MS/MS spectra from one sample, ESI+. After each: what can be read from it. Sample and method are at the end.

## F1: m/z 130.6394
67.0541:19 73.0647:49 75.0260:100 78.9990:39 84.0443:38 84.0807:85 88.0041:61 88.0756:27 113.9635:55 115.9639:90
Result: No annotation. tR 126 s.

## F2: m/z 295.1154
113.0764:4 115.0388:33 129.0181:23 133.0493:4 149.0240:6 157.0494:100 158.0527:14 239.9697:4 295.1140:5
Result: Formula candidates: C13H18F3O4+ 0.10. Fragments with one fitting formula: 157.0494 C7H9O4+, 129.0181 C5H5O4+, 115.0388 C5H7O3+. tR 128 s.

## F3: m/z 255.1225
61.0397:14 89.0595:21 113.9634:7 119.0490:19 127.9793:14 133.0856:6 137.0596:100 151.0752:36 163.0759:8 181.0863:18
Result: Likely formula C13H18O5 ([M+H]+, ion C13H19O5+). tR 132 s.
Peaks:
- m/z 89.0595 C4H9O2+ (C9H10O3 lost)
- m/z 119.0490 C8H7O+ (C5H12O4 lost)
- m/z 133.0856 C6H13O3+ (C7H6O2 lost)
- m/z 137.0596 C8H9O2+ (C5H10O3 lost)
- m/z 151.0752 C9H11O2+ (C4H8O3 lost)
- m/z 163.0759 C10H11O2+ (C3H8O3 lost)
- m/z 181.0863 C10H13O3+ (C3H6O2 lost)

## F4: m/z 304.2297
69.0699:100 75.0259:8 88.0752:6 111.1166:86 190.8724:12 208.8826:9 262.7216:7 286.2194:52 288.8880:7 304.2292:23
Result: Formula candidates: C16H34NO2S+ 0.32. Losses from the precursor: H2O to 286.2194. Fragments with one fitting formula: 111.1166 C8H15+, 88.0752 C4H10NO+, 69.0699 C5H9+. tR 147 s.

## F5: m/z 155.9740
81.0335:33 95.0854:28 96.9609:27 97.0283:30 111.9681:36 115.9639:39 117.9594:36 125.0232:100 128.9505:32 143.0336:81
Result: No confident match or formula. tR 151 s.

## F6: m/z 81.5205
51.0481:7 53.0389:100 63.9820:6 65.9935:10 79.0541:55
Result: No confident match or formula. tR 151 s.

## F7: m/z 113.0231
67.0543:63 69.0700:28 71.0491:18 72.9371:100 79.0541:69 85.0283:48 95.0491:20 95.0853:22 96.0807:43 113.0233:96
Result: Likely formula C5H4O3 ([M+H]+, ion C5H5O3+). Much of the strong signal is not assigned to this ion. tR 152 s.

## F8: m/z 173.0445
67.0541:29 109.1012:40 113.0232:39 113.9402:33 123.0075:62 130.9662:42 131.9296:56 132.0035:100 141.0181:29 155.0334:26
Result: Ion formula C7H9O5+; adduct and structure open. This scan alone may not settle the call. Much of the strong signal is not assigned to this ion. tR 158 s.

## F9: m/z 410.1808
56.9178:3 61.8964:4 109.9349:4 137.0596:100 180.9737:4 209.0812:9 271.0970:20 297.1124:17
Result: Best ion formula, uncertain: C20H28NO8+. tR 179 s.
Candidates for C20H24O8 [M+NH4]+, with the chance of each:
- Massoniresinol, COc1cc(CC2(O)COC(c3ccc(O)c(OC)c3)C2(O)CO)ccc1O: 0.12
- not listed: 0.88
Peaks:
- m/z 137.0596 C8H9O2+
- m/z 209.0812 C11H13O4+
- m/z 297.1124 C18H17O4+ (C2H11NO4 lost)

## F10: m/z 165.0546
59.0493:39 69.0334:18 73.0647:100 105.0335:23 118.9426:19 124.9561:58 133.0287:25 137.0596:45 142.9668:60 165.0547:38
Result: Best ion formula, uncertain: C9H9O3+. tR 184 s.

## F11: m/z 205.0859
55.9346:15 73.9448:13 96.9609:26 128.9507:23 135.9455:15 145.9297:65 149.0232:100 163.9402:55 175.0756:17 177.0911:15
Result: Best ion formula, uncertain: C12H13O3+. Much of the strong signal is not assigned to this ion. tR 186 s.

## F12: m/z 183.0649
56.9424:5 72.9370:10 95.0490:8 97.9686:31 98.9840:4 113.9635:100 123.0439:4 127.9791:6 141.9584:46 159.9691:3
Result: Likely formula C9H10O4 ([M+H]+, ion C9H11O4+). Much of the strong signal is not assigned to this ion. tR 190 s.

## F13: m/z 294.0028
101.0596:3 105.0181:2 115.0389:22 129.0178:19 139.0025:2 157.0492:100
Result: Formula candidates: C7H10N3O6P2+ 0.09. Fragments with one fitting formula: 115.0389 C5H7O3+. tR 196 s.

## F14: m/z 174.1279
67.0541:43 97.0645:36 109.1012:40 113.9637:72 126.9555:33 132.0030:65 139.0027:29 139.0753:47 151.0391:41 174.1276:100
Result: Best ion formula, uncertain: C12H16N+. This scan alone may not settle the call. Much of the strong signal is not assigned to this ion. tR 198 s.

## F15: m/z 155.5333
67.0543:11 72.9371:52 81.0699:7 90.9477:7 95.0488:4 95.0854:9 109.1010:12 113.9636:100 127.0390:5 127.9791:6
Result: Unassigned. tR 202 s.

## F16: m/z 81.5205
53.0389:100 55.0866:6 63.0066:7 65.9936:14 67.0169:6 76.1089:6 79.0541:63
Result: Unassigned. tR 217 s.

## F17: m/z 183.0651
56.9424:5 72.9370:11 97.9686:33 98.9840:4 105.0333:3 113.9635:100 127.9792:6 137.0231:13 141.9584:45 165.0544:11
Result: Likely formula C9H10O4 ([M+H]+, ion C9H11O4+). Much of the strong signal is not assigned to this ion. tR 230 s.

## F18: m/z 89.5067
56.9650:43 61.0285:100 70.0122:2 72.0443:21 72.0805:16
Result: Unknown. tR 237 s.

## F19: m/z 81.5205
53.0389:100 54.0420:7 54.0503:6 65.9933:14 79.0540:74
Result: Unknown. tR 243 s.

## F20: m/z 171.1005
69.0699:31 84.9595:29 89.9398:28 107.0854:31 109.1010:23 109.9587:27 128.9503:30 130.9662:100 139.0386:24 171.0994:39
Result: Losses from the precursor: CH2O2 + H2O to 107.0854. Fragments with one fitting formula: 109.1010 C8H13+, 107.0854 C8H11+, 69.0699 C5H9+. tR 247 s.

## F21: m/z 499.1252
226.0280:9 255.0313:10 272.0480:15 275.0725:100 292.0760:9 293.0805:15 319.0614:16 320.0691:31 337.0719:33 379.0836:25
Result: Losses from the precursor: C6H10O5 to 337.0719, C6H12O6 to 319.0614. tR 251 s.

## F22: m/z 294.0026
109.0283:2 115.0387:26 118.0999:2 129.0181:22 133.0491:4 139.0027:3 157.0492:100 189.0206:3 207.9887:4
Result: Fragments with one fitting formula: 157.0492 C7H9O4+, 129.0181 C5H5O4+, 115.0387 C5H7O3+. tR 272 s.

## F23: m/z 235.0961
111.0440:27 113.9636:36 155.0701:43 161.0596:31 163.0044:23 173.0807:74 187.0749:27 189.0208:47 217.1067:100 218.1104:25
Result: Likely formula C13H14O4 ([M+H]+, ion C13H15O4+). tR 292 s.

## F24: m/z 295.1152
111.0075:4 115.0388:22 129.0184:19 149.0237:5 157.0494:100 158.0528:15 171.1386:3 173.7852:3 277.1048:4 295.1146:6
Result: Formula candidates: C13H18F3O4+ 0.13. Fragments with one fitting formula: 157.0494 C7H9O4+, 129.0184 C5H5O4+, 115.0388 C5H7O3+. tR 301 s.

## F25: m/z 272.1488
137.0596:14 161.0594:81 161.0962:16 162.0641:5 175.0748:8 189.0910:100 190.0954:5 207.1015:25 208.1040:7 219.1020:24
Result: Likely formula C13H18O5 ([M+NH4]+, ion C13H22NO5+). tR 307 s.
Peaks:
- m/z 137.0596 C8H9O2+ (C5H13NO3 lost)
- m/z 161.0594 C10H9O2+ (C3H13NO3 lost)
- m/z 161.0962 C11H13O+ (C2H9NO4 lost)
- m/z 175.0748 C11H11O2+ (C2H11NO3 lost)
- m/z 189.0910 C12H13O2+ (CH9NO3 lost)
- m/z 207.1015 C12H15O3+ (CH7NO2 lost)
- m/z 219.1020 C13H15O3+ (2 H2O + NH3 lost)

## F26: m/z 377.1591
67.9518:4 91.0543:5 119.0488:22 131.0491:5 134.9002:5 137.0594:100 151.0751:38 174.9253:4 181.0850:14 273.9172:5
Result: Likely formula C20H24O7 ([M+H]+, ion C20H25O7+). tR 315 s.
Peaks:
- m/z 91.0543 C7H7+
- m/z 119.0488 C8H7O+
- m/z 131.0491 C9H7O+
- m/z 137.0594 C8H9O2+
- m/z 151.0751 C9H11O2+
- m/z 181.0850 C10H13O3+ (C10H12O4 lost)

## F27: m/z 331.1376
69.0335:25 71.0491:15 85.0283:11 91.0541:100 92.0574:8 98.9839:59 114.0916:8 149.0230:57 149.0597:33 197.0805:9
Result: Fragments with one fitting formula: 114.0916 C6H12NO+, 91.0541 C7H7+, 85.0283 C4H5O2+, 71.0491 C4H7O+, 69.0335 C4H5O+. tR 334 s.

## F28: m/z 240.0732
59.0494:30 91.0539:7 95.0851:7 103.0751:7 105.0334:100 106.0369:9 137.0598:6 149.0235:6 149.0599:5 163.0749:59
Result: Fragments with one fitting formula: 137.0598 C8H9O2+, 103.0751 C5H11O2+, 91.0539 C7H7+, 59.0494 C3H7O+. tR 337 s.

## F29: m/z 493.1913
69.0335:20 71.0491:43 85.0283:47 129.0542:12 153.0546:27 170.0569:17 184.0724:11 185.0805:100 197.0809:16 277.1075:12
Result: Tentatively COc1cc(OC2OC(CO)C(O)C(O)C2OC2OC(C)C(O)C(O)C2O)cc(OC)c1OC or a related isomer (C21H32O13, [M+H]+). tR 341 s.
Peaks:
- m/z 69.0335 C4H5O+
- m/z 71.0491 C4H7O+
- m/z 85.0283 C4H5O2+
- m/z 129.0542 C6H9O3+
- m/z 153.0546 C8H9O3+
- m/z 170.0569 C8H10O4+•
- m/z 184.0724 C9H12O4+•
- m/z 185.0805 C9H13O4+
- m/z 197.0809 C10H13O4+

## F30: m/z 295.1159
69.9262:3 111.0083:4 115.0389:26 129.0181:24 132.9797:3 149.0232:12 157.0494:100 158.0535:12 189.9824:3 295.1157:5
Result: Fragments with one fitting formula: 157.0494 C7H9O4+, 129.0181 C5H5O4+, 115.0389 C5H7O3+. tR 351 s.

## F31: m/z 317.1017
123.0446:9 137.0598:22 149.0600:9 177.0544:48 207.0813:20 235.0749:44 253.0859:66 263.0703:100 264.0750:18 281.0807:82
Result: Likely formula C17H16O6 ([M+H]+, ion C17H17O6+). tR 354 s.
Peaks:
- m/z 123.0446 C7H7O2+ (C10H10O4 lost)
- m/z 137.0598 C8H9O2+ (C9H8O4 lost)
- m/z 149.0600 C9H9O2+ (C8H8O4 lost)
- m/z 177.0544 C10H9O3+ (C7H8O3 lost)
- m/z 235.0749 C16H11O2+ (CH6O4 lost)
- m/z 253.0859 C16H13O3+ (CH2O2 + H2O lost)
- m/z 263.0703 C17H11O3+ (3 H2O lost)
- m/z 281.0807 C17H13O4+ (2 H2O lost)

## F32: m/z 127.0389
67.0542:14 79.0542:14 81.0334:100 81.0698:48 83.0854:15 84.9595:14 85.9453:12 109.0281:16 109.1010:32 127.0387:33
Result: Ion formula C6H7O3+; adduct and structure open. tR 369 s.

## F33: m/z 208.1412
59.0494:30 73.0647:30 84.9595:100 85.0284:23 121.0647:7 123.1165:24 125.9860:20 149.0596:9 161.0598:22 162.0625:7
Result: Fragments with one fitting formula: 73.0647 C4H9O+, 59.0494 C3H7O+. tR 376 s.

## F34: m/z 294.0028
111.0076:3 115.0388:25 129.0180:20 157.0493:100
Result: Formula candidates: C7H10N3O6P2+ 0.08. Fragments with one fitting formula: 157.0493 C7H9O4+, 129.0180 C5H5O4+, 115.0388 C5H7O3+. tR 377 s.

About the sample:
Listed for the study as a whole: Aspergillaceae sp., Meruliaceae sp.
Instrument: Q Exactive Plus
Study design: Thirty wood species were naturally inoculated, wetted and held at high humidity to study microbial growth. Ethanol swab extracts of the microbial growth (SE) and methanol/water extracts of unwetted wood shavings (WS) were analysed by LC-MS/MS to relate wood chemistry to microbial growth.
Material: unwetted wood shavings
Extract: 50/50 methanol/water
Title: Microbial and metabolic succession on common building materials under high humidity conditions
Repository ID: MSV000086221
